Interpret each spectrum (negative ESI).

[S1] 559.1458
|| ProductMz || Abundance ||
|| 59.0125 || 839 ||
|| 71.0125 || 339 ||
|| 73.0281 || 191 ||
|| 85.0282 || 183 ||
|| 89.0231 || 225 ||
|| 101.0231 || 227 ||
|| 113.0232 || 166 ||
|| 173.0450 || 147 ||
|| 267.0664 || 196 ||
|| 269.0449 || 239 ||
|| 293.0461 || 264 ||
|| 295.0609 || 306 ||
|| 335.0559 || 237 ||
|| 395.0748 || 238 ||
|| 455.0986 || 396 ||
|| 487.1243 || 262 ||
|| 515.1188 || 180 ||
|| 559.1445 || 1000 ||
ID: Ion formula probably C27H27O13-. Energy setting: 27.5.

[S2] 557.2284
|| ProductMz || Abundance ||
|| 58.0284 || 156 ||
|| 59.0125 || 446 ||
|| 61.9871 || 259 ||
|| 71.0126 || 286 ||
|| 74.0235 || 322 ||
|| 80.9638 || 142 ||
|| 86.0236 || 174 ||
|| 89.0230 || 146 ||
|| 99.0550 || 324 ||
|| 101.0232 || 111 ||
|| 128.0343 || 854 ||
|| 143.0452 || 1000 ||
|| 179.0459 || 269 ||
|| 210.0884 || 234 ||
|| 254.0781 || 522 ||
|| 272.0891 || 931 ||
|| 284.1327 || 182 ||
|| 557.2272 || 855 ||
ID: No confident match or formula. Energy setting: 27.5.

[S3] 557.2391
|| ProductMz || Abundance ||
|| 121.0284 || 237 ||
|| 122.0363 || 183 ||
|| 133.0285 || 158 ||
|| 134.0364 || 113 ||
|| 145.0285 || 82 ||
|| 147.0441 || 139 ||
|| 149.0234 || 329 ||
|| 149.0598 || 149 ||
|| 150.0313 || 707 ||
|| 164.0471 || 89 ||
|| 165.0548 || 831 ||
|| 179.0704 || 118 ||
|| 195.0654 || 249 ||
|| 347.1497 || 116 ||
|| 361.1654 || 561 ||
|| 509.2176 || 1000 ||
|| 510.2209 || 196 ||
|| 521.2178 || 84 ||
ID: By mass alone: 150.0313 C6H4N3O2-, 122.0363 C5H4N3O-. Ranked ion formulas (unconfirmed): C29H32F3N4O4- (score 0.10, explains 100%). Energy setting: 27.5.

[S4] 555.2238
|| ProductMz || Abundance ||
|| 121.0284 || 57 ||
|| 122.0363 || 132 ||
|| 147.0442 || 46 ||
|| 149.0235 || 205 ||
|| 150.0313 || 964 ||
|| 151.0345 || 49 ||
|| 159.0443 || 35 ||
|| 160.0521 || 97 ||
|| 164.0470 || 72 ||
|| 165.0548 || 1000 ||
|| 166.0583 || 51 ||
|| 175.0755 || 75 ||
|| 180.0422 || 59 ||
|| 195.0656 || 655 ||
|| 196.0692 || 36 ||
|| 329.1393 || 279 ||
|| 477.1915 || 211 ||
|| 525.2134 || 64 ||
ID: By mass alone: 150.0313 C6H4N3O2-, 122.0363 C5H4N3O-. Ranked ion formulas (unconfirmed): C23H35N6O8S- (score 0.11, explains 100%). Energy setting: 27.5.

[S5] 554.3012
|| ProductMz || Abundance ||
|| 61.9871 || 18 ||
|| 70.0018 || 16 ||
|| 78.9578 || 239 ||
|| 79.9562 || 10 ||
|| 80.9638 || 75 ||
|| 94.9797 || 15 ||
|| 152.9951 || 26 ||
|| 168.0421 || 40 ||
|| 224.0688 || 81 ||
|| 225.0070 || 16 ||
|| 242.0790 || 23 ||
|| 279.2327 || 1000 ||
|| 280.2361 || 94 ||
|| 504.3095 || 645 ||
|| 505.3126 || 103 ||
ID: Probably LPC 18:2, C26H50NO7P, as [M+Cl]-. Confidence 0.71. Energy setting: 27.5.
Fragment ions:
- 279.2327 C18H31O2-

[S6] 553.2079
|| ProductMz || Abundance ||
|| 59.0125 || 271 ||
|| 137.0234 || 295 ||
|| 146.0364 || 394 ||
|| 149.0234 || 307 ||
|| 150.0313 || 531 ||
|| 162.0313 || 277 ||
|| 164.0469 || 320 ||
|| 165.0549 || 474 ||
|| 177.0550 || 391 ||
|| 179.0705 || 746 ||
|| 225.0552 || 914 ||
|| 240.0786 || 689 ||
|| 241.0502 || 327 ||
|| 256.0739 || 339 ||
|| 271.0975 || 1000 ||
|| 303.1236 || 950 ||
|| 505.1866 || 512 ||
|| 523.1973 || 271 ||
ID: By mass alone: 150.0313 C6H4N3O2-. Energy setting: 27.5.

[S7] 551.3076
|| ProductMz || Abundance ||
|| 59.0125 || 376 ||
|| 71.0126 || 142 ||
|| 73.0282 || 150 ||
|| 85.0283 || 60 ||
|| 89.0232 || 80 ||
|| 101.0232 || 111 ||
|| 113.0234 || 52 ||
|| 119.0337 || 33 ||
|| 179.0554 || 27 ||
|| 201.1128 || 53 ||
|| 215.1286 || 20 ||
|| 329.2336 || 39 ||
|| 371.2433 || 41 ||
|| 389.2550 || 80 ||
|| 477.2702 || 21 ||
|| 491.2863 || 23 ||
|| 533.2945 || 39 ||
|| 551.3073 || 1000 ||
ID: Neutral losses: C6H10O5 to 389.2550. Ranked ion formulas (unconfirmed): C27H43N4O8- (score 0.30, explains 87%). Energy setting: 27.5.

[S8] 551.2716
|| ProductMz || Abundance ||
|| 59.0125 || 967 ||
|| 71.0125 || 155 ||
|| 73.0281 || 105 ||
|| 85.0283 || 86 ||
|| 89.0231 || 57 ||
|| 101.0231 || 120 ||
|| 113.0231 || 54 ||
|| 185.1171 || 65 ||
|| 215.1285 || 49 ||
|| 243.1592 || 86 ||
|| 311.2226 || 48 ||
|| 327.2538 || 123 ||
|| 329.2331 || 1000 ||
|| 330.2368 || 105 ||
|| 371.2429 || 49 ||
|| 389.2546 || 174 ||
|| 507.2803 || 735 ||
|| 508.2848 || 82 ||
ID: Ion formula probably C25H43O13-. Energy setting: 27.5.

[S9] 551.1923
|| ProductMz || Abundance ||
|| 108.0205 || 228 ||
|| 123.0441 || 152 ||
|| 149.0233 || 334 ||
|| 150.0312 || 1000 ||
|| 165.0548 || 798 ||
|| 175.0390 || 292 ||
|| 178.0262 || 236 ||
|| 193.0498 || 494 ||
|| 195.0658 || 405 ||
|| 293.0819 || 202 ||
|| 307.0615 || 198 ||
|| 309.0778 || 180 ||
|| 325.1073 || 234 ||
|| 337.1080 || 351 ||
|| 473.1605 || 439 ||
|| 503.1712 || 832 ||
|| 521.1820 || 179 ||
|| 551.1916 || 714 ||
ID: By mass alone: 150.0312 C6H4N3O2-, 108.0205 C4H2N3O-. Energy setting: 27.5.

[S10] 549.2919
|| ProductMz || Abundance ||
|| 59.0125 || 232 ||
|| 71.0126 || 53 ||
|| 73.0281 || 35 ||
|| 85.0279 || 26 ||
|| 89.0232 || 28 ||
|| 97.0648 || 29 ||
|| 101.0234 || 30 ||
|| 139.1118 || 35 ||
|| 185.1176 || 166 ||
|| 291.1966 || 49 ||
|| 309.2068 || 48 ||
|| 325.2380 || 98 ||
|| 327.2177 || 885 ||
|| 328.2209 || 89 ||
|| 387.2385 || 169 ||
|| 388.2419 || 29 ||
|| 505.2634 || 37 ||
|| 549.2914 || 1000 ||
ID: Ranked ion formulas (unconfirmed): C27H41N4O8- (score 0.18, explains 93%). Energy setting: 27.5.

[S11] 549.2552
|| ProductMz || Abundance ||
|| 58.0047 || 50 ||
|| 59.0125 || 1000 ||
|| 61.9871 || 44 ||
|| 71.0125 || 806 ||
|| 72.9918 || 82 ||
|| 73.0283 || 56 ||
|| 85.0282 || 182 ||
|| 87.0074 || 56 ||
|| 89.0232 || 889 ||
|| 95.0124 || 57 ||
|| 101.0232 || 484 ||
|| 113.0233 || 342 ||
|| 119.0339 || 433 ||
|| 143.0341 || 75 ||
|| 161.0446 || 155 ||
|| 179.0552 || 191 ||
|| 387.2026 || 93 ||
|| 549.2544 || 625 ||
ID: Ion formula probably C25H41O13-. This spectrum alone may not be enough to confirm it. Energy setting: 27.5.

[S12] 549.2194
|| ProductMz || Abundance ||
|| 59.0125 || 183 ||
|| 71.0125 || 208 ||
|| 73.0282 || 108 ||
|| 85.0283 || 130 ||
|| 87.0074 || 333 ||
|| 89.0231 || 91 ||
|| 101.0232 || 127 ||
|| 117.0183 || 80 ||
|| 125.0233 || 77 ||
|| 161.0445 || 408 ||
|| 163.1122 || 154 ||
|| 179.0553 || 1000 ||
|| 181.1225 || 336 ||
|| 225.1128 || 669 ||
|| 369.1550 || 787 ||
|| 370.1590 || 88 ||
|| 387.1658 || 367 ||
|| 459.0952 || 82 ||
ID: Ranked ion formulas (unconfirmed): C25H33N4O10- (score 0.11, explains 97%). Energy setting: 27.5.

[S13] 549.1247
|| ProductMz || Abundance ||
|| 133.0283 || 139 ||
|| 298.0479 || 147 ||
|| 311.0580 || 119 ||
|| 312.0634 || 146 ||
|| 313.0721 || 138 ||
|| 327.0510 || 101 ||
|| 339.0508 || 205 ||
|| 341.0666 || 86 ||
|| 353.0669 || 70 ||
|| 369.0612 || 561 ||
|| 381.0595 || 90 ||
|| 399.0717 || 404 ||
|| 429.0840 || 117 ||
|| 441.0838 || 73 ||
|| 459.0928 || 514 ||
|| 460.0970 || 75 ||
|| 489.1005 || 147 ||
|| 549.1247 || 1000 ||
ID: The ion is C25H25O14-. Energy setting: 27.5.

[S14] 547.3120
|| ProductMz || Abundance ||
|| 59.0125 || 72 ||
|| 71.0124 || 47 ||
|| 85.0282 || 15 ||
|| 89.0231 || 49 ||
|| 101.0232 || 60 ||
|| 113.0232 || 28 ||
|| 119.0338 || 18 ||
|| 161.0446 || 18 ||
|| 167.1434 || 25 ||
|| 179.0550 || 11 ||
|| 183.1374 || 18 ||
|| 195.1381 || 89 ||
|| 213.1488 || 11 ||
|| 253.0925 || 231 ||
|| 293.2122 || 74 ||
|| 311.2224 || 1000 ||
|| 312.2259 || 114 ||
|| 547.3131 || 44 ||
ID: Likely formula C27H48O11 ([M-H]-, ion C27H47O11-). Confidence 0.85. Energy setting: 27.5.
Fragment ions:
- 547.3131 C27H47O11- (precursor)
- 311.2224 C18H31O4-
- 293.2122 C18H29O3-
- 253.0925 C9H17O8-

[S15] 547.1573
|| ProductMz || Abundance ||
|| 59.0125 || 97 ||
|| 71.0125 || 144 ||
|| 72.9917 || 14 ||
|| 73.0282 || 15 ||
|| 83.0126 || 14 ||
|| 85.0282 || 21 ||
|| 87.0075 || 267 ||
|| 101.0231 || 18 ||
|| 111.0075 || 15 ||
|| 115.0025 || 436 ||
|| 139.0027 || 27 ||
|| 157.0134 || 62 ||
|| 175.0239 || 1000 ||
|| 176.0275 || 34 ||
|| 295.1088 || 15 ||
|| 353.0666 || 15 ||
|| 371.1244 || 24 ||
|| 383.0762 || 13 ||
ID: Ranked ion formulas (unconfirmed): C17H33N4O12P2- (score 0.17, explains 95%). Energy setting: 27.5.

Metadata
Study organism: Passiflora edulis
Mass spectrometer: Q Exactive
Data set: Reference metabolome of Passiflora edulis, several tissues, redundant spectra removed
